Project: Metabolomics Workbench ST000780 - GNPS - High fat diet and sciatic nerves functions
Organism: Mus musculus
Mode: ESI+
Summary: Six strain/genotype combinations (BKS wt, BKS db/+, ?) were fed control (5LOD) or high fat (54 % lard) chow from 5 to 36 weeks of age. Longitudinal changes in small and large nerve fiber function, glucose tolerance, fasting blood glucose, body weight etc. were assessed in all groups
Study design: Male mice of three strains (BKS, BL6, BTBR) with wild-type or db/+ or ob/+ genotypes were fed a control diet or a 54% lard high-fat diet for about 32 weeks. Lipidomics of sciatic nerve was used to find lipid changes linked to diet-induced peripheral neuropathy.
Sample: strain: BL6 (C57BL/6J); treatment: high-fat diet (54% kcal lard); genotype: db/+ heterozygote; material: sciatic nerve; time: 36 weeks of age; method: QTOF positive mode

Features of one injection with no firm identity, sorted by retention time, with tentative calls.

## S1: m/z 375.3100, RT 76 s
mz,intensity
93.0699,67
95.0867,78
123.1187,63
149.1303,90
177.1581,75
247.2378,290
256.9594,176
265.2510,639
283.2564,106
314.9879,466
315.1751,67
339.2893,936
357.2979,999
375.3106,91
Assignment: Ion formula C21H43O5+; adduct and structure open. This ion alone may not settle the call.

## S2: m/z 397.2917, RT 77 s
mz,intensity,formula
101.0237,40,C4H5O3+
107.0858,110,C8H11+
119.0857,250,C9H11+
129.0549,28,C6H9O3+
133.0643,130,C9H9O+
135.0801,322,C9H11O+
149.0959,38,C10H13O+
157.0988,30,
171.1152,41,
199.1126,71,
207.1008,251,
217.1233,34,
263.1281,271,
397.2916,999,C21H42NaO5+ (precursor)
Assignment: A weak lead: MG 18:0;O, C21H42O5, [M+Na]+. This ion alone may not settle the call. Confidence 0.60.

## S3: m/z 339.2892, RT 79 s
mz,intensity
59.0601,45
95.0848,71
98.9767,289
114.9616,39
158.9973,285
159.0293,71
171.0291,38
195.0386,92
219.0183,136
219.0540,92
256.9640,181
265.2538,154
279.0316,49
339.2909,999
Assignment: Best ion formula, uncertain: C21H39O3+. This ion alone may not settle the call.

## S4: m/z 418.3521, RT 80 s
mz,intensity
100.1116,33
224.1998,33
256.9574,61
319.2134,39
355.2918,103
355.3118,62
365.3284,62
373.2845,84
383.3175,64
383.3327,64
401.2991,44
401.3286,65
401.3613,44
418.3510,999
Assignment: Mass differences fit NH3 to 401.3286, H2O + NH3 to 383.3175. Low-mass fragments fit 100.1116 C6H14N+. Formula: undetermined. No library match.

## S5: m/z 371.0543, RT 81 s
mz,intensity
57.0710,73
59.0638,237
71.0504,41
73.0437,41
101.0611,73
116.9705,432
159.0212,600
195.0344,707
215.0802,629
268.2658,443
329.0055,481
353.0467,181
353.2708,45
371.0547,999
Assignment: Mass differences fit H2O to 353.0467. Low-mass fragments fit 57.0710 C4H9+. Formula: undetermined. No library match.

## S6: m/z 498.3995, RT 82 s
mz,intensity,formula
89.0592,106,C4H9O2+
100.1108,26,
133.0840,139,
177.1121,138,C8H17O4+
221.1435,14,
313.2696,59,
327.2006,464,C14H31O8+ (C11H25N lost)
344.9420,18,
372.9673,245,
399.2524,29,
403.0105,19,
481.3607,135,
481.3844,56,
498.3999,999,C25H56NO8+ (precursor)
Assignment: Ion C25H56NO8+, likely [M+NH4]+ of C25H52O8; structure open. Class: Organooxygen compounds. This scan alone may not settle the call. Confidence 0.87.
Possible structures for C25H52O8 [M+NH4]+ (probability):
  CCCCCCCCCCCOCCOCCOCCOCCOCCOCCOCCO: 30%
  CCCCCCCCCC(C)OCCOCCOCCOCCOCCOCCOCCO (in silico): 5%
  not listed: 65%

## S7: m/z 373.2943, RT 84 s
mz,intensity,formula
83.0864,31,
95.0844,42,
97.1020,34,
165.1699,32,
189.1599,23,
235.2416,36,
245.2277,46,C18H29+ (C3H12O5 lost)
253.2515,30,
263.2380,45,C18H31O+ (C3H10O4 lost)
271.9383,27,
281.2456,190,
299.2542,29,
355.2834,999,C21H39O4+ (H2O lost)
356.1136,62,
Assignment: A weak lead: MG 18:1;O, C21H40O5, [M+H]+. Confidence 0.66.

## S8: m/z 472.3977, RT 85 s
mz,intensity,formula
83.0846,45,
85.0290,66,C4H5O2+
93.0686,20,
100.1123,610,C6H14N+
105.0695,27,C8H9+
133.0979,30,
145.0972,30,
159.1157,25,
337.2024,22,
338.2114,119,
455.2451,25,
470.8183,34,
470.8506,28,
472.3969,999,C27H54NO5+ (precursor)
Assignment: Best ion formula, uncertain: C27H54NO5+. This scan alone may not settle the call. Confidence 0.59.

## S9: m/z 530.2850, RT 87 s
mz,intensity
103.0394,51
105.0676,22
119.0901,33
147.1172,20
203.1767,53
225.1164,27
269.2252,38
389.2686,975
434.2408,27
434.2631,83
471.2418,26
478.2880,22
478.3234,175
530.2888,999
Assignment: Mass differences fit C2H8NO4P to 389.2686. Low-mass fragments fit 103.0394 C4H7O3+. Formula: undetermined. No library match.

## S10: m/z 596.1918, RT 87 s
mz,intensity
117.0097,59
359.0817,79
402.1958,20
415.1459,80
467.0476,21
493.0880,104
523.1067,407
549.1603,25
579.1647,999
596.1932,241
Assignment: Ranked ion formulas (unconfirmed): C28H37BrF2N3O4+ (score 0.14, explains 88%). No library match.

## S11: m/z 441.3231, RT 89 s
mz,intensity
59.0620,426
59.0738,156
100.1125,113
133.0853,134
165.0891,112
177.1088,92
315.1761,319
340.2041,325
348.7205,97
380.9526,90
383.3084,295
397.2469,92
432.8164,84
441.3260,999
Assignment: Low-mass fragments fit 100.1125 C6H14N+. Formula: undetermined. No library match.

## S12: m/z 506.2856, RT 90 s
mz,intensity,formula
105.0707,59,C8H9+
263.2295,26,
365.2684,999,C22H37O4+ (C2H8NO4P lost)
369.1638,25,
448.3331,22,
489.2228,123,
489.2458,72,
506.2886,592,C24H45NO8P+ (precursor)
Assignment: Best ion formula, uncertain: C24H45NO8P+. Class: Glycerophospholipids. Confidence 0.69.

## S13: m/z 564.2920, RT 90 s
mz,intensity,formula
116.9676,26,
119.0852,325,C9H11+
133.0640,84,
195.0329,104,
259.1037,23,
279.1279,128,
413.1862,92,
413.2092,43,
477.2258,31,
547.2682,999,C33H39O7+ (NH3 lost)
564.2940,386,C33H42NO7+ (precursor)
Assignment: Best ion formula, uncertain: C33H42NO7+. Confidence 0.57.

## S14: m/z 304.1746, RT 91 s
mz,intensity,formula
69.0359,84,
111.1179,22,
113.0607,999,C6H9O2+ (C8H17NO4 lost)
262.9843,25,
287.1533,156,
304.1789,211,C14H26NO6+ (precursor)
Assignment: [M+NH4]+ of C14H22O6; a weak lead is C=C(C)C(=O)OCCOCCOCCOC(=O)C(=C)C or something close to it. Class: Carboxylic acids and derivatives. Confidence 0.52.
Possible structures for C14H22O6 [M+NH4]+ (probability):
  C=C(C)C(=O)OCCOCCOCCOC(=O)C(=C)C: 47%
  not listed: 53%

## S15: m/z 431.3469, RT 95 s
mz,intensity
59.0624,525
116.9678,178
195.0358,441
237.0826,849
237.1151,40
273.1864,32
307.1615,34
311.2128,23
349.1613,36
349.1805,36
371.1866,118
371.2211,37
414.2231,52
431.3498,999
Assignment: Ion formula C23H47N2O5+; adduct and structure open. This ion alone may not settle the call. Some main peaks are unassigned, so the spectrum may be mixed.
